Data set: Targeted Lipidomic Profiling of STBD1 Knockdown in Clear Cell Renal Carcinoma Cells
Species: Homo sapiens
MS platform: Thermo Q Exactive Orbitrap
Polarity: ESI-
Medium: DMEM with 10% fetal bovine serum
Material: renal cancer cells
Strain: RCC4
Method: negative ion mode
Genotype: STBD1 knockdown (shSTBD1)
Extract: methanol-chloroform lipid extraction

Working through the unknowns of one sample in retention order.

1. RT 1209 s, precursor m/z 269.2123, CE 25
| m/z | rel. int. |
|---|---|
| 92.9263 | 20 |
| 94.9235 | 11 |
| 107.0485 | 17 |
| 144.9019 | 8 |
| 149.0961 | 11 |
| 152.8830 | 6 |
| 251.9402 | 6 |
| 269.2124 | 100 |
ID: Ion formula probably C16H29O3-. A better scan would help confirm this. The spectrum may be mixed.

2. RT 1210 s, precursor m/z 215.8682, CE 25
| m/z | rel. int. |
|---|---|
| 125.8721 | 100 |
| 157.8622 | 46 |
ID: Likely inorganic or metal-containing ion. (p = 0.80)

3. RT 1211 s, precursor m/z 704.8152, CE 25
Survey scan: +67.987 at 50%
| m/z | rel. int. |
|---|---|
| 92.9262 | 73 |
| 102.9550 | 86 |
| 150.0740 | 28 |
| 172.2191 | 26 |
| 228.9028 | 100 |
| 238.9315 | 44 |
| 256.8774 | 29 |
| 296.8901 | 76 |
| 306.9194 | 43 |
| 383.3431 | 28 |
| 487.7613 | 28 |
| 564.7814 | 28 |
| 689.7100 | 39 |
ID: Probably not a sample metabolite as such: salt cluster ion, C9H9O18Cl2Na10-. (p = 0.92)

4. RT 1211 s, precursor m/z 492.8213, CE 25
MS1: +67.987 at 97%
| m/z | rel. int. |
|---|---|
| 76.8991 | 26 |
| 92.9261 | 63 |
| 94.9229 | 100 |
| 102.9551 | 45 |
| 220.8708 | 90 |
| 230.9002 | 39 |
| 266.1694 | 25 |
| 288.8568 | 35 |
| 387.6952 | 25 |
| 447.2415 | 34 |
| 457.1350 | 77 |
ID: Likely inorganic or metal-containing ion. (p = 0.80)

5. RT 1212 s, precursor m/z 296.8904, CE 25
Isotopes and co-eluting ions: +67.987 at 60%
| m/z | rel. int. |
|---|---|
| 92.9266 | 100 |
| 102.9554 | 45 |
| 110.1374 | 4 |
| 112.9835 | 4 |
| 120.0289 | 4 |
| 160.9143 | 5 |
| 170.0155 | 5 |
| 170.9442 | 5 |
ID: Probably not a sample metabolite as such: salt cluster ion, C3H3O6Cl2Na4-. A better scan would help confirm this. (p = 0.92)

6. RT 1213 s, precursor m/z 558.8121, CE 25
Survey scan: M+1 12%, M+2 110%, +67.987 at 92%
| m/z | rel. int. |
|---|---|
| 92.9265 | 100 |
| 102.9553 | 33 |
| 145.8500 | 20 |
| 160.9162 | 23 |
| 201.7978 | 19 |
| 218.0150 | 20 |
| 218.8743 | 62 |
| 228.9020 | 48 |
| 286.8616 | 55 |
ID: Likely inorganic or metal-containing ion. (p = 0.80)

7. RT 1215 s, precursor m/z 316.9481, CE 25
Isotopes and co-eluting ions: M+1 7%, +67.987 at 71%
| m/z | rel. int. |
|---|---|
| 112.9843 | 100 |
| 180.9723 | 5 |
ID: Probably not a sample metabolite as such: salt cluster ion, C5HO6F6Na2-. A better scan would help confirm this. (p = 0.93)

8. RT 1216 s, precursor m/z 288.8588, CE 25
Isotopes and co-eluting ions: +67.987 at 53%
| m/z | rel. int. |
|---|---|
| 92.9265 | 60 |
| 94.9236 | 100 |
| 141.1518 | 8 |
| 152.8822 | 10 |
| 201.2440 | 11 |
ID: Likely inorganic or metal-containing ion. (p = 0.80)

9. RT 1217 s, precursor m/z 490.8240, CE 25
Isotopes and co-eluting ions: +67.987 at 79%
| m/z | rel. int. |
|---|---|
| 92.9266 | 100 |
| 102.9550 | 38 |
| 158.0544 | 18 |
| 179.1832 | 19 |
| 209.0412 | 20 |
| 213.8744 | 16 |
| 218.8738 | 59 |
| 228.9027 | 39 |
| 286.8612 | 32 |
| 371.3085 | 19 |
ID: Likely inorganic or metal-containing ion. (p = 0.80)

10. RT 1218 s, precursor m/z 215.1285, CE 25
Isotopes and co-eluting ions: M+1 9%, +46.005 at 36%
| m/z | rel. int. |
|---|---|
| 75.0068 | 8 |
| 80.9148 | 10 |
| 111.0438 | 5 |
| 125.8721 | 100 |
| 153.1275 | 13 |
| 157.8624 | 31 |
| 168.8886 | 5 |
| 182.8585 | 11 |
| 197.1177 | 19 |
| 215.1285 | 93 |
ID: Ion formula probably C11H19O4-. The call may need more than this one scan.

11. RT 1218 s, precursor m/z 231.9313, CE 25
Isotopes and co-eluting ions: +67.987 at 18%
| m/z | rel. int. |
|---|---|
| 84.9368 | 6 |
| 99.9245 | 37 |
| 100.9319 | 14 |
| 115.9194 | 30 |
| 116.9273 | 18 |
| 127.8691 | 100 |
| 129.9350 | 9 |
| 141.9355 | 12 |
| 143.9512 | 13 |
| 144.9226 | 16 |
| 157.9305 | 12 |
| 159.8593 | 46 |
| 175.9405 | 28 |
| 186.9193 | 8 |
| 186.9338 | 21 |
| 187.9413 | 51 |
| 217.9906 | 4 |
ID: Likely inorganic or metal-containing ion. (p = 0.80)

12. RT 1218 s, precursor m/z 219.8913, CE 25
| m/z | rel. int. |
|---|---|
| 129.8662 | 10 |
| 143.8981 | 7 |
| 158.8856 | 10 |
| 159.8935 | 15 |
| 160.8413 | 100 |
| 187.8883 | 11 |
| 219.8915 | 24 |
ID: Likely inorganic or metal-containing ion. (p = 0.80)

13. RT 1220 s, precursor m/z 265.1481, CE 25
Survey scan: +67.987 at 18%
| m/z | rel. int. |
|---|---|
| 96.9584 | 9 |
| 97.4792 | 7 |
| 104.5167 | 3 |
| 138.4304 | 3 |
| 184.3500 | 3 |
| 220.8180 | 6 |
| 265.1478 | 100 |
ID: Likely inorganic or metal-containing ion. A better scan would help confirm this. (p = 0.78)

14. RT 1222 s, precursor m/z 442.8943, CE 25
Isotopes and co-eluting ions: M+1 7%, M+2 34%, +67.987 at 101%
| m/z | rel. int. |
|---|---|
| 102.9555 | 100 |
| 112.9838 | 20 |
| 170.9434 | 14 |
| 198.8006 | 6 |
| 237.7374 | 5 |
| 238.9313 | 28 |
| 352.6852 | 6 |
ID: Likely inorganic or metal-containing ion. (p = 0.80)

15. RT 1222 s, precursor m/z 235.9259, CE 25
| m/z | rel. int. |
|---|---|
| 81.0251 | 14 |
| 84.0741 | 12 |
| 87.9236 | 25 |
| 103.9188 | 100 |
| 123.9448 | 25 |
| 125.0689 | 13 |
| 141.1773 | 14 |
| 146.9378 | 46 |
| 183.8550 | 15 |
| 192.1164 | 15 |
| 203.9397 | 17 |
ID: Likely inorganic or metal-containing ion. (p = 0.80)

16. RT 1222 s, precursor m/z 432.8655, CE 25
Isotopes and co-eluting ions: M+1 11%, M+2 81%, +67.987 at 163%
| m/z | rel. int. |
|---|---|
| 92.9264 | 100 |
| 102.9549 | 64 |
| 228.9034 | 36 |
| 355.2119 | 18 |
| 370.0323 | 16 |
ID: Likely inorganic or metal-containing ion. (p = 0.65)

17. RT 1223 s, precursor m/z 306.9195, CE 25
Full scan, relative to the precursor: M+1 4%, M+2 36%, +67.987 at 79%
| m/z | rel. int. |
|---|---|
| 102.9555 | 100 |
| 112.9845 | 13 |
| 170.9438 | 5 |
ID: Likely inorganic or metal-containing ion. (p = 0.80)

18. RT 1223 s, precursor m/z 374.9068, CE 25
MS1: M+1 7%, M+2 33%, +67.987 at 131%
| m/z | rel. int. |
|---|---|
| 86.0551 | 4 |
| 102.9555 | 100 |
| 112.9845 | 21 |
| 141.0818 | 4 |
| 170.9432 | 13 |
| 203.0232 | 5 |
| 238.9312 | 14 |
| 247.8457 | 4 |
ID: Probably not a sample metabolite as such: salt cluster ion, C5H5O10ClNa5-. (p = 0.97)

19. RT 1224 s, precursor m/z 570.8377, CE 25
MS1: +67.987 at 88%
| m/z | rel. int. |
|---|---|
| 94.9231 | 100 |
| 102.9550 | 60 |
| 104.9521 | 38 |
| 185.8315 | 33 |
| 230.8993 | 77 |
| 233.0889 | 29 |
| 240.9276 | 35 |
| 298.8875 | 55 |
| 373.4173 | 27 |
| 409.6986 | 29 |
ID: Likely inorganic or metal-containing ion. (p = 0.80)

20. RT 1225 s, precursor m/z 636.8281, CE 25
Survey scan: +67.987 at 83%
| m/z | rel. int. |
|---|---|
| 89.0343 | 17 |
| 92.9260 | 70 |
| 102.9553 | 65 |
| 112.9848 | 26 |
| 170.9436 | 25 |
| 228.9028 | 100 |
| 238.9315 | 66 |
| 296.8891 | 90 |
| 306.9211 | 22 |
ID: Likely inorganic or metal-containing ion. (p = 0.80)

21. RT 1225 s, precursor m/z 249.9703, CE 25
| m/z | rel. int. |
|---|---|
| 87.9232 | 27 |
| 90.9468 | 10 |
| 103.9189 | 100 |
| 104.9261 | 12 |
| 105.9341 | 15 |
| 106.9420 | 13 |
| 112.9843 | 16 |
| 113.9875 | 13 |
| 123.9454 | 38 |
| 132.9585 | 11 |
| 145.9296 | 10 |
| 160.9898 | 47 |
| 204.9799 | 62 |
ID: Likely inorganic or metal-containing ion. (p = 0.80) The spectrum may be mixed.

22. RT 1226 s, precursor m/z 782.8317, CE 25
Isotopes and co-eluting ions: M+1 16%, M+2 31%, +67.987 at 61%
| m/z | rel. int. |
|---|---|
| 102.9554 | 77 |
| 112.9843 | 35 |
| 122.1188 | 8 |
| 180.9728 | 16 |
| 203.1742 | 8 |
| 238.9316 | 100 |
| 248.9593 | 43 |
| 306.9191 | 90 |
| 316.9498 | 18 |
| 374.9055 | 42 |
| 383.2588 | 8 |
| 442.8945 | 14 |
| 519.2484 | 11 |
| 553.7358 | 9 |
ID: Probably not a sample metabolite as such: salt cluster ion, C11H11O22ClNa11-. (p = 0.92)
